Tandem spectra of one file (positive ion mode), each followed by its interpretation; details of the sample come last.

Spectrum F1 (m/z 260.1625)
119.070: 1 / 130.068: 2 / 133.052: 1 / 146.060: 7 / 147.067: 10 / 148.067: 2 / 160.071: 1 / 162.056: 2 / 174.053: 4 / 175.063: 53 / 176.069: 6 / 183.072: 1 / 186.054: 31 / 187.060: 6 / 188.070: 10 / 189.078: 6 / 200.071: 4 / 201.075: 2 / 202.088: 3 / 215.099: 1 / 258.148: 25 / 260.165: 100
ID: Main product ions: 188.070 C11H10NO2+, 146.060 C9H8NO+. C16H22NO2+; most likely C16H21NO2 as [M+H]+. No structure assigned. Confidence 0.79. RT = 4.3 min.
Structure candidates for C16H21NO2 [M+H]+, most likely first: 2-heptyl-3-hydroxy-4(1H)-Quinolone, CCCCCCCc1nc2ccccc2c(O)c1O: 0.18; none of these: 0.82

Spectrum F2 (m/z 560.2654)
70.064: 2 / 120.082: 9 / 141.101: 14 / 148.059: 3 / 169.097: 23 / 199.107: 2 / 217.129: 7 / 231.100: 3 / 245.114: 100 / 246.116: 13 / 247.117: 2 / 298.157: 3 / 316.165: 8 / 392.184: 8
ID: Main product ions: 316.165 C17H22N3O3+, 217.129 C8H17N4O3+, 169.097 C8H13N2O2+, 120.082 C8H10N+. [M+H]+ of C27H37N5O8; probably CC(N)C(=O)N1CCCC1C(=O)NC(Cc1ccccc1)C(=O)N1CCCC1C(=O)NC(CCC(=O)O)C(=O)O or a near isomer. Confidence 0.77. RT = 2.2 min.
Structure candidates for C27H37N5O8 [M+H]+, most likely first: CC(N)C(=O)N1CCCC1C(=O)NC(Cc1ccccc1)C(=O)N1CCCC1C(=O)NC(CCC(=O)O)C(=O)O: 0.77; none of these: 0.23

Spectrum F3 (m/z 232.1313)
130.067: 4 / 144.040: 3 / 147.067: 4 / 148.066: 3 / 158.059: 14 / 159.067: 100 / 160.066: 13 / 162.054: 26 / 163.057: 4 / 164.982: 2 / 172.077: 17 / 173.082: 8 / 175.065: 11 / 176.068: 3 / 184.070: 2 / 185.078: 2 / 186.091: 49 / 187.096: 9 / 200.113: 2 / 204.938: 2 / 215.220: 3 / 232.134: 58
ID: Tentatively 1-hydroxy-2-pentylquinolin-4-one, CCCCCc1cc(=O)c2ccccc2n1O (C14H17NO2, [M+H]+). Class: Quinolines and derivatives. Confidence 0.58. RT = 3.3 min.
Structure candidates for C14H17NO2 [M+H]+, most likely first: 1-hydroxy-2-pentylquinolin-4-one, CCCCCc1cc(=O)c2ccccc2n1O: 0.58; none of these: 0.42

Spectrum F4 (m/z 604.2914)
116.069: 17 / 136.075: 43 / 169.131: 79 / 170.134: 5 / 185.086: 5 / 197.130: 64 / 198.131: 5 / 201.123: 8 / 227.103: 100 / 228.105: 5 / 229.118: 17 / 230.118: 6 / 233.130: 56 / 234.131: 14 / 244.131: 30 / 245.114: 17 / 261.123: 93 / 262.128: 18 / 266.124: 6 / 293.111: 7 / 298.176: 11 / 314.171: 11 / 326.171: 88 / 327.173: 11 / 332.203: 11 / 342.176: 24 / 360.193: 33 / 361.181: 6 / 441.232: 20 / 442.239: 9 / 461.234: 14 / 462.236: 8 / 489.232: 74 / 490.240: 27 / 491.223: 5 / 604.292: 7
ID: Assigned ions: 261.123 C14H17N2O3+, 227.103 C10H15N2O4+. [M+H]+ of C29H41N5O9; probably beta-casochemotide-1, CC(C)C(NC(=O)C1CCCN1C(=O)C(N)Cc1ccc(O)cc1)C(=O)NC(CCC(=O)O)C(=O)N1CCCC1C(=O)O or a near isomer. Confidence 0.73. RT = 2.2 min.
Structure candidates for C29H41N5O9 [M+H]+, most likely first: beta-casochemotide-1, CC(C)C(NC(=O)C1CCCN1C(=O)C(N)Cc1ccc(O)cc1)C(=O)NC(CCC(=O)O)C(=O)N1CCCC1C(=O)O: 0.73; none of these: 0.27

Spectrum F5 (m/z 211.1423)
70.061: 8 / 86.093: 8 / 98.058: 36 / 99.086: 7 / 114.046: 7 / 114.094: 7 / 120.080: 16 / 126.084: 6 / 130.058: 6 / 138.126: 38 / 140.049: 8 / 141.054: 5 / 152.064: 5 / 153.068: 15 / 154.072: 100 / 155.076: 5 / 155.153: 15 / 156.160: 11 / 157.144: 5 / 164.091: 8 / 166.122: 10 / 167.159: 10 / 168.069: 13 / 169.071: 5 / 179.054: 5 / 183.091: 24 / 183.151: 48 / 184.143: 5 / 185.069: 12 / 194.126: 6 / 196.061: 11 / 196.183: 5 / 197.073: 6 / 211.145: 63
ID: Fragment formulas: 183.151 C10H19N2O+, 155.153 C9H19N2+, 120.080 C8H10N+, 98.058 C5H8NO+. [M+H]+ of C11H18N2O2; a weak lead is Cyclo(proline-leucine), CC(C)CC1NC(=O)C2CCCN2C1=O or something close to it. Confidence 0.58. RT = 2.2 min.
Structure candidates for C11H18N2O2 [M+H]+, most likely first: Cyclo(proline-leucine), CC(C)CC1NC(=O)C2CCCN2C1=O: 0.58; none of these: 0.42

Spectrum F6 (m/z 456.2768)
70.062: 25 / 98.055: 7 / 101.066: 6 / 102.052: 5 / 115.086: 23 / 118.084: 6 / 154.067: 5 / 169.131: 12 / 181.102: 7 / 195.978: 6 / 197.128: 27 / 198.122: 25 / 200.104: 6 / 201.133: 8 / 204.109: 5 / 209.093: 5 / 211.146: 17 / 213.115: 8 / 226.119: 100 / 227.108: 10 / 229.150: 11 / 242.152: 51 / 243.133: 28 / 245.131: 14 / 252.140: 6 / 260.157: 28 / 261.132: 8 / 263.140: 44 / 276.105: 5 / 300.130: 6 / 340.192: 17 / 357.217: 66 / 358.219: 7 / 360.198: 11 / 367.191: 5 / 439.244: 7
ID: Fragment formulas: 263.140 C14H19N2O3+, 243.133 C11H19N2O4+, 226.119 C10H16N3O3+, 198.122 C9H16N3O2+, 197.128 C10H17N2O2+, 115.086 C5H11N2O+. C21H38N5O6+; most likely C21H37N5O6 as [M+H]+. No structure assigned. Confidence 0.80. RT = 2.3 min.
Structure candidates for C21H37N5O6 [M+H]+, most likely first: CC(C)CC(NC(=O)C(CCC(N)=O)NC(=O)C1CCCN1C(=O)C(N)C(C)C)C(=O)O (in silico): 0.07; CCC(C)C(NC(=O)C(CCC(N)=O)NC(=O)C1CCCN1C(=O)C(N)C(C)C)C(=O)O (in silico): 0.04; none of these: 0.89

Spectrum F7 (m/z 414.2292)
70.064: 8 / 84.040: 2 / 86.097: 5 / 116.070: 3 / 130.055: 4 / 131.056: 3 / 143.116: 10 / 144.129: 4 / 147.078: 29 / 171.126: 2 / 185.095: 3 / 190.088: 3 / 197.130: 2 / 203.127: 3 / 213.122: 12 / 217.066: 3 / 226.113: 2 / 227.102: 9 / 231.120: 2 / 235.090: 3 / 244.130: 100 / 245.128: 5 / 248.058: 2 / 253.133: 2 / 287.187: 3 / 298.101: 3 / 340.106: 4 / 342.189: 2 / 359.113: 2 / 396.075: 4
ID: Ion formula probably C24H32NO5+. This ion alone may not settle the call. Confidence 0.58. RT = 1.8 min

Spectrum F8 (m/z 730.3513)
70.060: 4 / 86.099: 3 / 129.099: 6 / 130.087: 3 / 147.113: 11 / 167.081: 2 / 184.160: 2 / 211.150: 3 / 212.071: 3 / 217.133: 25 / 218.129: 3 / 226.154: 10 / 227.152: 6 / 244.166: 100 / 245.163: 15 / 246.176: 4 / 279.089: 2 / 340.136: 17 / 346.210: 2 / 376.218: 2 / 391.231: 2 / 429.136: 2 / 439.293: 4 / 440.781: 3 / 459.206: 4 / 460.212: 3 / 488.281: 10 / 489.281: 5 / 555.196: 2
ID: Assigned ions: 244.166 C11H22N3O3+, 226.154 C11H20N3O2+, 217.133 C13H17N2O+, 147.113 C6H15N2O2+. C35H52N7O8S+; most likely C35H51N7O8S as [M+H]+. No structure assigned. Confidence 0.83. RT = 2.6 min

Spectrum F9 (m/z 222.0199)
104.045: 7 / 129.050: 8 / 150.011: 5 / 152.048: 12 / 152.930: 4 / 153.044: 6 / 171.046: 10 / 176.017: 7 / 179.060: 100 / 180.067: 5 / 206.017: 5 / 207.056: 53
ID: Likely metal adduct ion. This scan alone may not settle the call. Confidence 0.57. RT = 3.3 min

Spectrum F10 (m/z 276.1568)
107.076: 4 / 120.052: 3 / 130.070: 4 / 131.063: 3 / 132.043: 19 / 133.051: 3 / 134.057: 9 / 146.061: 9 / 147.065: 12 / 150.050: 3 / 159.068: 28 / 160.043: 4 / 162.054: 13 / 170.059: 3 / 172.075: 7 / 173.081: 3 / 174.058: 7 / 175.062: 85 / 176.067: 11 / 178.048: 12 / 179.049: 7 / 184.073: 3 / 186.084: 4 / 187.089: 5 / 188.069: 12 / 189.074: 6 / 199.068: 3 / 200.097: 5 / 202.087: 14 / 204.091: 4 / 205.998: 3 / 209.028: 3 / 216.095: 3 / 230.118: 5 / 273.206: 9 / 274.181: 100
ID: Assigned ions: 202.087 C12H12NO2+, 162.054 C9H8NO2+, 132.043 C8H6NO+. Composition C16H22NO3+; not identified further. Class: Quinolines and derivatives. Confidence 0.99. RT = 4.1 min.
Structure candidates, most likely first: 1-hydroxy-2-(7-hydroxyheptyl)quinolin-1-ium-4-ol, OCCCCCCCc1cc(O)c2ccccc2[n+]1O as [M+H]+: 0.30; 2-heptyl-1,3-dihydroxyquinolin-4-one, CCCCCCCc1c(O)c(=O)c2ccccc2n1O as [M+H]+: 0.12; 3-hydroxy-2-(7-hydroxyheptyl)-1H-quinolin-4-one, OCCCCCCCc1nc2ccccc2c(O)c1O as [M+H]+ (in silico): 0.06; none of these: 0.52

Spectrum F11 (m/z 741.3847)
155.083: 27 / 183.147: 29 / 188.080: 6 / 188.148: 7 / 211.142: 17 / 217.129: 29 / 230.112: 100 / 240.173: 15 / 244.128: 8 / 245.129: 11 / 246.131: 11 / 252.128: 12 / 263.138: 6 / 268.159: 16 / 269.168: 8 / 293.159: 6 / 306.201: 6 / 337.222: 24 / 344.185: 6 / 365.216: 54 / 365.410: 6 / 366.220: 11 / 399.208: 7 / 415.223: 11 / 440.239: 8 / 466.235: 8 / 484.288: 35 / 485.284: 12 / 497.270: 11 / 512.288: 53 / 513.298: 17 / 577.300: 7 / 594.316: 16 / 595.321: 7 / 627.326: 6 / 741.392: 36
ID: Main product ions: 268.159 C8H22N5O5+, 217.129 C8H17N4O3+, 155.083 C7H11N2O2+. [M+H]+ of C36H52N8O9; a weak lead is CCC(C)C(NC(=O)C1CCCN1C(=O)CNC(=O)C1CCCN1C(=O)C(N)Cc1ccccc1)C(=O)N1CCCC1C(=O)NC(CC(N)=O)C(=O)O or something close to it. Class: Polypeptides. Confidence 0.64. RT = 2.6 min.
Structure candidates for C36H52N8O9 [M+H]+, most likely first: CCC(C)C(NC(=O)C1CCCN1C(=O)CNC(=O)C1CCCN1C(=O)C(N)Cc1ccccc1)C(=O)N1CCCC1C(=O)NC(CC(N)=O)C(=O)O: 0.64; none of these: 0.36

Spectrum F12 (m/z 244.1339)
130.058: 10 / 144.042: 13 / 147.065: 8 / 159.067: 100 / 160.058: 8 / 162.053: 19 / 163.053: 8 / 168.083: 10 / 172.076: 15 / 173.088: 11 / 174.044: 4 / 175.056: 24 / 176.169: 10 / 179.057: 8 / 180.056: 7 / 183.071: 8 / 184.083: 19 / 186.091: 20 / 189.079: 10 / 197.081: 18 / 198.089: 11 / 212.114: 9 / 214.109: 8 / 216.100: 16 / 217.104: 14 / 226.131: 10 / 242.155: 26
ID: Fragments: 216.100 C13H14NO2+, 186.091 C12H12NO+. Ion formula probably C15H18NO2+. Confidence 0.84. RT = 3.4 min

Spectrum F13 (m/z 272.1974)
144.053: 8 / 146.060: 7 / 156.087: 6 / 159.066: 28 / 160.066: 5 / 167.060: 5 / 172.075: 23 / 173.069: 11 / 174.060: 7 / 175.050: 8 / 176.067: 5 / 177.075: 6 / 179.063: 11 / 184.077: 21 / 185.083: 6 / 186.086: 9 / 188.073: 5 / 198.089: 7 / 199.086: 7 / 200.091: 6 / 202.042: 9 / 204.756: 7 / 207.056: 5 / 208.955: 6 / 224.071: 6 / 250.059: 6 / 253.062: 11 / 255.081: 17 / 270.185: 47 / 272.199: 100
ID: Likely magnesium adduct ion: MgC13H27N3Na+. This scan alone may not settle the call. Confidence 0.67. RT = 3.4 min

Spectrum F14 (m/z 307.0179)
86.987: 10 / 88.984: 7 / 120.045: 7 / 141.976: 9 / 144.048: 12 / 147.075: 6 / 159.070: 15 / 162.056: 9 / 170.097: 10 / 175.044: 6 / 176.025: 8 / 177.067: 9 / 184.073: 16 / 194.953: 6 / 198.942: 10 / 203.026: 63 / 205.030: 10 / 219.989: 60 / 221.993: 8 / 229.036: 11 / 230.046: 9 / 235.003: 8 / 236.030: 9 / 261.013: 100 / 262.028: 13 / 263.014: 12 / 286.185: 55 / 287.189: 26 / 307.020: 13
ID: Fragments: 261.013 C12H9N2OS2+, 219.989 C10H6NOS2+, 203.026 C10H7N2OS+, 162.056 C9H8NO2+. Ion formula probably C13H11N2O3S2+. Confidence 0.58. RT = 3.6 min.
Structure candidates for C13H10N2O3S2 [M+H]+, most likely first: O=C(O)C1CSC(c2csc(-c3ccccc3O)n2)=N1: 0.38; none of these: 0.62

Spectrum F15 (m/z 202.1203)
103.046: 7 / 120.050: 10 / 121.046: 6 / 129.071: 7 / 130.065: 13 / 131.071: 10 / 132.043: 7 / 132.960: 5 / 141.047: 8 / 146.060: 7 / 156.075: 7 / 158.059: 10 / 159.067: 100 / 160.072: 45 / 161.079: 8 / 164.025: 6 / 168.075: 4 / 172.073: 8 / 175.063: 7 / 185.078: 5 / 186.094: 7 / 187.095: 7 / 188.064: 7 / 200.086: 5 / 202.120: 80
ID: Peaks explained: 158.059 C10H8NO+, 132.043 C8H6NO+, 130.065 C9H8N+. Ion formula probably C13H16NO+. Confidence 0.51. RT = 2.8 min.
Structure candidates for C13H15NO [M+H]+, most likely first: 2-butyl-1H-quinolin-4-one, CCCCc1cc(=O)c2ccccc2[nH]1: 0.44; none of these: 0.56

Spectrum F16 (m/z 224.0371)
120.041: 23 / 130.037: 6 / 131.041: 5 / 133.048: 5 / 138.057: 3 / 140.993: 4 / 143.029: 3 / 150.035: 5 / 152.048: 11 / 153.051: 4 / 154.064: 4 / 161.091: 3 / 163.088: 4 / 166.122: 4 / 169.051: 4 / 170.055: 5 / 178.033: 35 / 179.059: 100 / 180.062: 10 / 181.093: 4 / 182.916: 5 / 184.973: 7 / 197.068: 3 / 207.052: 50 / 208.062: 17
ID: Likely Dihydroaeruginoic acid, O=C(O)C1CSC(c2ccccc2O)=N1 (C10H9NO3S, [M+H]+). Confidence 0.73. RT = 3.1 min.
Structure candidates for C10H9NO3S [M+H]+, most likely first: Dihydroaeruginoic acid, O=C(O)C1CSC(c2ccccc2O)=N1: 0.73; none of these: 0.27

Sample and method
Organism: Pseudomonas aeruginosa
Mass spectrometer: microTOF LC
Run details: extract: ethyl acetate/methanol; genotype: transposon insertion mutant from library; strain: PA14
Data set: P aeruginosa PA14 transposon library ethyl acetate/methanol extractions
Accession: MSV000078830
